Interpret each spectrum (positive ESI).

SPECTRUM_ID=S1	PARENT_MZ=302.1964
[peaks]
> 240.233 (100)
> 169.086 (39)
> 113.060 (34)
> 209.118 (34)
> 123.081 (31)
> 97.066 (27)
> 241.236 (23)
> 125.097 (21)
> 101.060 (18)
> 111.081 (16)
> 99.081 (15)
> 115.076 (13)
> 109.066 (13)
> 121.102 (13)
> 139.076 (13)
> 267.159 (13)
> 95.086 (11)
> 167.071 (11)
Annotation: Likely formula C15H24O5 ([M+NH4]+, ion C15H28NO5+). Confidence 0.95. Elutes at 686 s.
Assigned peaks: 95.086: C7H11+; 97.066: C6H9O+; 99.081: C6H11O+; 101.060: C5H9O2+; 109.066: C7H9O+; 111.081: C7H11O+; 113.060: C6H9O2+; 115.076: C6H11O2+; 121.102: C9H13+; 123.081: C8H11O+; 125.097: C8H13O+; 139.076: C8H11O2+; 169.086: C9H13O3+; 209.118: C12H17O3+ (C3H11NO2 lost)

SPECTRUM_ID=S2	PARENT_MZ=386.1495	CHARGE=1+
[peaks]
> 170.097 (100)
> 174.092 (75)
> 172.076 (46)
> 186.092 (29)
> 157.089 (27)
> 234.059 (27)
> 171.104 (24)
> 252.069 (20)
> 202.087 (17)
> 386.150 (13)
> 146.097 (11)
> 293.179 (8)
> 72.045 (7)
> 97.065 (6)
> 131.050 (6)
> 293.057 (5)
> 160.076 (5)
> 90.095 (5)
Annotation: By mass alone: 146.097 C10H12N+, 97.065 C6H9O+, 72.045 C3H6NO+. Elutes at 686 s.

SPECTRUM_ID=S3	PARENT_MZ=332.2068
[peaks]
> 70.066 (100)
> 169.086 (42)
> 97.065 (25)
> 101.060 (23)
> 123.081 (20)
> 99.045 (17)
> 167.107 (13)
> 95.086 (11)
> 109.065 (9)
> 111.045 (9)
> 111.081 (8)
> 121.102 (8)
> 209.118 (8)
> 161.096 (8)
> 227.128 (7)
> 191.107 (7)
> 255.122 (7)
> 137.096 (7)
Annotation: Formula candidates: C16H30NO6+ (score 0.76, explains 86%). Assuming C16H30NO6+: peaks explained: 227.128 C12H19O4+, 169.086 C9H13O3+, 167.107 C10H15O2+, 161.096 C11H13O+, 137.096 C9H13O+, 123.081 C8H11O+, 121.102 C9H13+, 111.081 C7H11O+, 111.045 C6H7O2+, 109.065 C7H9O+, 101.060 C5H9O2+, 99.045 C5H7O2+, 97.065 C6H9O+, 95.086 C7H11+, 70.066 C4H8N+. Elutes at 686 s.

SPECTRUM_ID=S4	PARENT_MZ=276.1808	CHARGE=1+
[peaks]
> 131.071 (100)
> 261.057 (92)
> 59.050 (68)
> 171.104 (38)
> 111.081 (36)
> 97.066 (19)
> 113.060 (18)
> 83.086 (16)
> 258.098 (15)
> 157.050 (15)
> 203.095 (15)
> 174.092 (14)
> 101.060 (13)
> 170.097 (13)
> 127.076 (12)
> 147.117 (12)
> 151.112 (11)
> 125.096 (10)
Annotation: Likely formula C13H22O5 ([M+NH4]+, ion C13H26NO5+). Confidence 0.85. Elutes at 686 s.
Assigned peaks: 59.050: C3H7O+; 83.086: C6H11+; 97.066: C6H9O+; 101.060: C5H9O2+; 111.081: C7H11O+; 113.060: C6H9O2+; 125.096: C8H13O+; 127.076: C7H11O2+; 131.071: C6H11O3+; 147.117: C11H15+; 151.112: C10H15O+

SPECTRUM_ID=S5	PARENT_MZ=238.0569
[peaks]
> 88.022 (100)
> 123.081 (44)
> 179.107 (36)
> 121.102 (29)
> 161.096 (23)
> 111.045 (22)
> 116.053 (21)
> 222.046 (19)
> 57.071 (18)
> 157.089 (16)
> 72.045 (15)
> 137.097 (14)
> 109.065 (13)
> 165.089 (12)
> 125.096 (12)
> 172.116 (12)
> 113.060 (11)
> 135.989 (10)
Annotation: By mass alone: 72.045 C3H6NO+. Elutes at 686 s.

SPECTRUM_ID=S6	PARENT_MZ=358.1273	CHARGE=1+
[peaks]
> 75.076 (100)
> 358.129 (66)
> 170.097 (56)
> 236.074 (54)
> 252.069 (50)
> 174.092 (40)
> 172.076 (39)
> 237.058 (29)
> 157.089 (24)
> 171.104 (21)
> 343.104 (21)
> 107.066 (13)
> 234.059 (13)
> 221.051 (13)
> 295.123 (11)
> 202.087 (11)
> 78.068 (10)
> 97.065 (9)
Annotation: By mass alone: 97.065 C6H9O+. Elutes at 686 s.

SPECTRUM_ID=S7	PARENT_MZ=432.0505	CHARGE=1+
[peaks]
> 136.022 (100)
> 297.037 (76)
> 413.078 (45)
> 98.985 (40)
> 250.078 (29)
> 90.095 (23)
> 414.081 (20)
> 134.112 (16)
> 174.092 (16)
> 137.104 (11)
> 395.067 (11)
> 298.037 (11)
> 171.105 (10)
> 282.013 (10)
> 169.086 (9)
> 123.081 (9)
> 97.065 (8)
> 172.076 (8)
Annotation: By mass alone: 123.081 C8H11O+, 97.065 C6H9O+. Elutes at 686 s.

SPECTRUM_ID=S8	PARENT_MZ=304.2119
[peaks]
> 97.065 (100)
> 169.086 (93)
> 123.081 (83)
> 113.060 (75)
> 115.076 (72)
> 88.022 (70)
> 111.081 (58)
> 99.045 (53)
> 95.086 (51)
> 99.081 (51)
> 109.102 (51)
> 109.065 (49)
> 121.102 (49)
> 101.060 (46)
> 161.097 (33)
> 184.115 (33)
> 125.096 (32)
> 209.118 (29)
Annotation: Likely formula C15H26O5 ([M+NH4]+, ion C15H30NO5+). Confidence 0.82. Elutes at 686 s.
Assigned peaks: 95.086: C7H11+; 97.065: C6H9O+; 99.045: C5H7O2+; 99.081: C6H11O+; 101.060: C5H9O2+; 109.065: C7H9O+; 109.102: C8H13+; 111.081: C7H11O+; 113.060: C6H9O2+; 115.076: C6H11O2+; 121.102: C9H13+; 123.081: C8H11O+; 125.096: C8H13O+; 161.097: C11H13O+; 209.118: C12H17O3+ (C3H13NO2 lost)

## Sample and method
Source given for the study: environmental samples
Study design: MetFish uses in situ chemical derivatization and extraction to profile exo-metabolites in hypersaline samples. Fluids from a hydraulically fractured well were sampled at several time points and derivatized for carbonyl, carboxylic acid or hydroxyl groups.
Sample: material: fracking fluid; method: amino acid targeted analysis
Dataset: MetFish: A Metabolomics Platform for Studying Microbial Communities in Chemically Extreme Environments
